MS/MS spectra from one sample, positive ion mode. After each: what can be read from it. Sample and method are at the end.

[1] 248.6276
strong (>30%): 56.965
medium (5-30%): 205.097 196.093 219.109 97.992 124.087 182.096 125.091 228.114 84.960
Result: No confident formula. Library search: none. Retention time: 4.9 min.

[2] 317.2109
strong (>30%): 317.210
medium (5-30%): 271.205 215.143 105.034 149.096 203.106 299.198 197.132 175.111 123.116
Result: Likely formula C20H28O3 ([M+H]+, ion C20H29O3+). Retention time: 4.9 min.
Fragment ions: 317.210 precursor; 215.143 C15H19O+; 203.106 C13H15O2+; 197.132 C15H17+; 175.111 C12H15O+; 149.096 C10H13O+; 123.116 C9H15+; 105.034 C7H5O+
Candidates, with the chance of each: 7-oxo-13-epi-pimara-8,15-dien-18-oic acid, C=CC1(C)CCC2=C(C1)C(=O)CC1C(C)(C(=O)O)CCCC21C as [M+H]+ (14%); CC(C)C1(O)C=C2C(=O)CC3C(C)(C(=O)O)CCCC3(C)C2CC1 as [M+H-H2O]+ (11%); CC(C)c1ccc2c(c1)C(O)CC1C(C)(C(=O)O)CCCC21C as [M+H]+ (7%); C=CC1(C)CCC2=C(CCC3C(C)(C(=O)O)CCCC23C)C1=O as [M+H]+ (5%); C=C1C(=O)C23CCC4C(C)(C(=O)O)CCCC4(C)C2CCC1C3 as [M+H]+ (4%); something else (59%)

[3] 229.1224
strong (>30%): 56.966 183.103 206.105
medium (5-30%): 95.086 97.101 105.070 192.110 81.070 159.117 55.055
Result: Fragments with one fitting formula: 159.117 C12H15+, 105.070 C8H9+, 97.101 C7H13+, 95.086 C7H11+, 81.070 C6H9+. No confident formula. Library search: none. Retention time: 5.0 min.

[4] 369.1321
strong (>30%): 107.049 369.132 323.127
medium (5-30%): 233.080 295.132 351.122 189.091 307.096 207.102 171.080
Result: Losses from the precursor: H2O to 351.122, CH2O2 to 323.127, C2H2O3 to 295.132. Fragments with one fitting formula: 107.049 C7H7O+. Ranked ion formulas (unconfirmed): C20H18N4NaO2+ 0.14. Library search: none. Retention time: 5.1 min.

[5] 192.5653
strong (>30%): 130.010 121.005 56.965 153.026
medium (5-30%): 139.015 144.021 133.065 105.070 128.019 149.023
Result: No confident formula. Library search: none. Retention time: 5.1 min.

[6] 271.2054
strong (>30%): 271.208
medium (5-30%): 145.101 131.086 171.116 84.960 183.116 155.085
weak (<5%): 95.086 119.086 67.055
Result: Ranked ion formulas (unconfirmed): C19H27O+ 0.89. Assuming C19H27O+: fragments: 183.116 C14H15+, 171.116 C13H15+, 155.085 C12H11+, 145.101 C11H13+, 131.086 C10H11+, 119.086 C9H11+, 95.086 C7H11+, 67.055 C5H7+. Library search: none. Retention time: 5.2 min.

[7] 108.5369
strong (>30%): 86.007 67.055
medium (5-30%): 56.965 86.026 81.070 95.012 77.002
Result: No confident formula. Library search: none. Retention time: 5.3 min.

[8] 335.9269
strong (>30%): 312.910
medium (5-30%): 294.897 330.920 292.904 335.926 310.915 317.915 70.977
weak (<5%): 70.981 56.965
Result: Reads as inorganic or metal-containing ion. Retention time: 5.3 min.

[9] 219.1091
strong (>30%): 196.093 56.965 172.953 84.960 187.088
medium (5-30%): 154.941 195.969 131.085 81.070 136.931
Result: Fragments with one fitting formula: 81.070 C6H9+. No confident formula. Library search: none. Retention time: 5.4 min.

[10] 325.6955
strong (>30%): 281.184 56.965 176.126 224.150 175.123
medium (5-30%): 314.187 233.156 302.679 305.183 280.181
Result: No confident formula. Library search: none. Retention time: 5.4 min.

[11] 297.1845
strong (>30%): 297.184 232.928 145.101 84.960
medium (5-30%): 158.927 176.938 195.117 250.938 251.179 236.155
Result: Losses from the precursor: CH2O2 to 251.179. Fragments with one fitting formula: 145.101 C11H13+. No confident formula. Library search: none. Retention time: 5.4 min.

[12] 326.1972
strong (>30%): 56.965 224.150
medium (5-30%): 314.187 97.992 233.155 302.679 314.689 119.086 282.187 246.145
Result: Fragments with one fitting formula: 119.086 C9H11+. No confident formula. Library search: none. Retention time: 5.4 min.

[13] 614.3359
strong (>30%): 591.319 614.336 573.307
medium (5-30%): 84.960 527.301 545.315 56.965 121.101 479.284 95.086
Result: Fragments with one fitting formula: 121.101 C9H13+, 95.086 C7H11+. No confident formula. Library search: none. Retention time: 5.5 min.

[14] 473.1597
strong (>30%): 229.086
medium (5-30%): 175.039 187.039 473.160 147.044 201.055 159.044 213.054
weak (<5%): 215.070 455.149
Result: Likely formula C28H24O7 ([M+H]+, ion C28H25O7+). Retention time: 5.6 min.
Fragment ions: 473.160 precursor; 229.086 C14H13O3+; 213.054 C13H9O3+; 201.055 C12H9O3+; 187.039 C11H7O3+; 175.039 C10H7O3+; 159.044 C10H7O2+; 147.044 C9H7O2+

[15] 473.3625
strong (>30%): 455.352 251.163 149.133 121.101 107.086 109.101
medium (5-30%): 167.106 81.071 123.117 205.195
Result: Likely formula C30H48O4 ([M+H]+, ion C30H49O4+). Retention time: 5.9 min.
Fragment ions: 455.352 C30H47O3+ loss of H2O; 205.195 C15H25+; 167.106 C10H15O2+; 149.133 C11H17+; 123.117 C9H15+; 121.101 C9H13+; 109.101 C8H13+; 107.086 C8H11+; 81.071 C6H9+

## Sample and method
Acquired on: Q Exactive Plus
Study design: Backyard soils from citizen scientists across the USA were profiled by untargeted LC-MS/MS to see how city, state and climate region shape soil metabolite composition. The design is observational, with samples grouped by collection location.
Setting: city: Ladera Ranch
Material: backyard soil
Method: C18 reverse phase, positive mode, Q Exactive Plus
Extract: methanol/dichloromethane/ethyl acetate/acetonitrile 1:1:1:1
State: CA
Title: Universtiy of Oklahoma USA soils 2019
Keywords: soil, citizen science
Repository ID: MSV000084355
